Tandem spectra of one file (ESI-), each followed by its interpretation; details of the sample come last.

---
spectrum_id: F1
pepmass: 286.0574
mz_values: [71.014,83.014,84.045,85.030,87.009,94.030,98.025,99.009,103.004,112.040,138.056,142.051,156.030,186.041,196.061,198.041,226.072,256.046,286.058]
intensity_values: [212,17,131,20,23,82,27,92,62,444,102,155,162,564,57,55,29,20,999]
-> Tentative composition C11H12NO8-. Collision energy 27.5.

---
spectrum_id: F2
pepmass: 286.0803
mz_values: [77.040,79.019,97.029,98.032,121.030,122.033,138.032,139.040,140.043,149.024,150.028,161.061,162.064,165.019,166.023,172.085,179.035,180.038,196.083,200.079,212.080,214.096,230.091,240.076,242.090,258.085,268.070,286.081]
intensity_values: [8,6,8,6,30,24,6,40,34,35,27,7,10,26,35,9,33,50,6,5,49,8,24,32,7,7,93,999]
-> Losses from the precursor: H2O to 268.070, CH2O2 to 240.076, C2H2O3 to 212.080. Small ions: 139.040 C7H7O3-, 97.029 C5H5O2-, 79.019 C5H3O-, 77.040 C6H5-. Collision energy 27.5.

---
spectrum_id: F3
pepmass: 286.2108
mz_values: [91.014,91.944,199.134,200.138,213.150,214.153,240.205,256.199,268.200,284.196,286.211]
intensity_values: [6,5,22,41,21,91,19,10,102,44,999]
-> Losses from the precursor: H2O to 268.200, CH2O2 to 240.205. Collision energy 27.5.

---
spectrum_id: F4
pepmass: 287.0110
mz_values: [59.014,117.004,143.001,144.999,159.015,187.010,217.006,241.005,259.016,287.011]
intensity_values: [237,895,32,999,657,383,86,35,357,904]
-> Losses from the precursor: CO to 259.016. Small ions: 59.014 C2H3O2-. Collision energy 27.5.

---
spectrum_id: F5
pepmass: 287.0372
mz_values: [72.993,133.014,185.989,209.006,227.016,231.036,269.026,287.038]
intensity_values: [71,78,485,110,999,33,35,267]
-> Losses from the precursor: C2H4O2 to 227.016. Small ions: 72.993 C2HO3-. Formula candidates: C7H15N2O6S2- (89% of fragment height). Collision energy 27.5.

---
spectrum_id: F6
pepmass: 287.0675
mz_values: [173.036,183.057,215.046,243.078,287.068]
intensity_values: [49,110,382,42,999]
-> Losses from the precursor: CO2 to 243.078. Tentative composition C14H11N2O5-. Collision energy 27.5.

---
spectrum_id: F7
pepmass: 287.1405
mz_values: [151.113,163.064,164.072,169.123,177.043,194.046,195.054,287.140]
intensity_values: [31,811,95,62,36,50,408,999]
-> Tentative composition C16H19N2O3-. Collision energy 27.5.

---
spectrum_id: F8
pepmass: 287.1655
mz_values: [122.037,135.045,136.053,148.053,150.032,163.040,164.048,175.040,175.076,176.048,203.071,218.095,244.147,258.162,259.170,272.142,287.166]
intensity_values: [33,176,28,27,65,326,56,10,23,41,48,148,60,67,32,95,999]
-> Tentatively CC(C)=CCCC(C)=CCc1c(O)cc(C)c(C=O)c1O or a related isomer (C18H24O3, [M-H]-). Collision energy 27.5.
Ranked candidates for C18H24O3 [M-H]-: 20% CC(C)=CCCC(C)=CCc1c(O)cc(C)c(C=O)c1O; 8% CC(C)=CCCC(C)=CCc1cc(O)cc(CC=O)c1O (in silico); 8% CC(C)=CCCC(C)=CCc1c(O)cc(O)c(C=O)c1C; 64% not listed

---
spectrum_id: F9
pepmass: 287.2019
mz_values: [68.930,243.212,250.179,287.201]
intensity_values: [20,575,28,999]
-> Losses from the precursor: CO2 to 243.212. Likely formula C19H28O2 ([M-H]-, ion C19H27O2-). Collision energy 27.5.
Ranked candidates for C19H28O2 [M-H]-: 7% CC1(C)CCCC2(C)C3CCC(=CC(=O)O)CC3=CCC12; 93% not listed

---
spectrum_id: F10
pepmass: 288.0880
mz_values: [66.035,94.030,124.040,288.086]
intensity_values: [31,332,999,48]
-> Tentative composition C15H14NO5-. Collision energy 27.5.

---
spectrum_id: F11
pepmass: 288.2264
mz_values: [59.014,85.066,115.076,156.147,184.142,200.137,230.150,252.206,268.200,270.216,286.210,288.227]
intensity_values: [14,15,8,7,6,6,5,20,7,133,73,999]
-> Losses from the precursor: H2O to 270.216, 2 H2O to 252.206. Small ions: 85.066 C5H9O-, 59.014 C2H3O2-. Collision energy 27.5.

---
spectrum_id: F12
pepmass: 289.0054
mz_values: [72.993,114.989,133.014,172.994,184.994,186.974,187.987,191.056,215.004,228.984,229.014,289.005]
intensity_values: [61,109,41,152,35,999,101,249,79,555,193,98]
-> Losses from the precursor: C2H4O2 to 228.984. Small ions: 72.993 C2HO3-. Formula candidates: C10H10ClN2O4S- (63% of fragment height). Collision energy 27.5.

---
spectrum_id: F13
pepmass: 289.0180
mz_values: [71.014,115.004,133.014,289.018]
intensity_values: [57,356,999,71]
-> Tentative composition C10H9O10-. Collision energy 27.5.
Ranked candidates for C10H10O10 [M-H]-: 10% O=CCC1(O)CC(=O)OC(C(=O)O)CC(=O)OOC1=O; 4% 1,4,7,10,13-pentaoxacyclopentadecane-2,5,8,11,14-pentone, O=C1COC(=O)COC(=O)COC(=O)COC(=O)CO1; 86% not listed

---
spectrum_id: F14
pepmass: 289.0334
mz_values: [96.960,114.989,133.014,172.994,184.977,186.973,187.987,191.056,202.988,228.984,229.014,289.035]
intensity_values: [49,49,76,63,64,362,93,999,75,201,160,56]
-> Losses from the precursor: H3PO4 to 191.056. Tentative composition C7H14O10P-. Collision energy 27.5.

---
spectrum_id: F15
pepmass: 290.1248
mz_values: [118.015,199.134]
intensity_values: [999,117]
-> Formula candidates: C12H20NO7- (79% of fragment height). Top candidate: [M-H]- of C12H21NO7. Collision energy 27.5.

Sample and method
Study organism: Coptis chinensis
MS platform: Q Exactive
Dataset: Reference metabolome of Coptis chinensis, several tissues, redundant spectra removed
